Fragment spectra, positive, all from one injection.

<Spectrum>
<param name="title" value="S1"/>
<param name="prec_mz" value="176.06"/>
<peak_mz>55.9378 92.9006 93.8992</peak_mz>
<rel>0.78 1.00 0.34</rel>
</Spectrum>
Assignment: Likely inorganic or metal-containing ion. A better scan would help confirm this. Eluted at 19.2 min.

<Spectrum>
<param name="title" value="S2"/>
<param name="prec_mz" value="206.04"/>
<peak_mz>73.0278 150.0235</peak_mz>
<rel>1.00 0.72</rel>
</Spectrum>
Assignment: Likely inorganic or metal-containing ion. A better scan would help confirm this. Eluted at 19.3 min.

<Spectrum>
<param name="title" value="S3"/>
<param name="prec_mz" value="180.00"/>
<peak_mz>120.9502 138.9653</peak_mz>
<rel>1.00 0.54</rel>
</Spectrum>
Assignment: Likely inorganic or metal-containing ion. A better scan would help confirm this. Eluted at 19.1 min.

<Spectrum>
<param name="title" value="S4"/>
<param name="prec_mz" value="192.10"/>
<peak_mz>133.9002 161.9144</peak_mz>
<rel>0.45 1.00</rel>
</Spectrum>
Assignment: Likely inorganic or metal-containing ion. A better scan would help confirm this. Eluted at 19.2 min.

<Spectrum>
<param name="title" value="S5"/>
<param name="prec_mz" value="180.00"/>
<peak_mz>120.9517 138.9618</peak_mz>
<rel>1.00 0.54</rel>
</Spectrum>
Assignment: Likely inorganic or metal-containing ion. A better scan would help confirm this. Eluted at 19.3 min.

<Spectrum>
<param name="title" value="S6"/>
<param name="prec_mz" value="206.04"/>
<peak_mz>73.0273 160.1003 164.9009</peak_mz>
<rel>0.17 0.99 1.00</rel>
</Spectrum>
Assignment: Likely inorganic or metal-containing ion. A better scan would help confirm this. Eluted at 19.2 min.

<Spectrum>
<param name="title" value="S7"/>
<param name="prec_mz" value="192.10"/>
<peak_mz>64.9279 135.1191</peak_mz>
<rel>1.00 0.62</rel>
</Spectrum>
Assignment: Likely inorganic or metal-containing ion. A better scan would help confirm this. Eluted at 19.3 min.

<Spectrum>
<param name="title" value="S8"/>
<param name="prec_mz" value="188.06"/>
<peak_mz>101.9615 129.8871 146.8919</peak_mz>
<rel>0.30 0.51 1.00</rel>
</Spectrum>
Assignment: Likely inorganic or metal-containing ion. A better scan would help confirm this. Eluted at 19.1 min.

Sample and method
Source: Mus musculus
Mass spectrometer: ABI Sciex 5600 TripleTOF
Material: serum
Treatment: none (chow diet)
Genotype: wild type
Run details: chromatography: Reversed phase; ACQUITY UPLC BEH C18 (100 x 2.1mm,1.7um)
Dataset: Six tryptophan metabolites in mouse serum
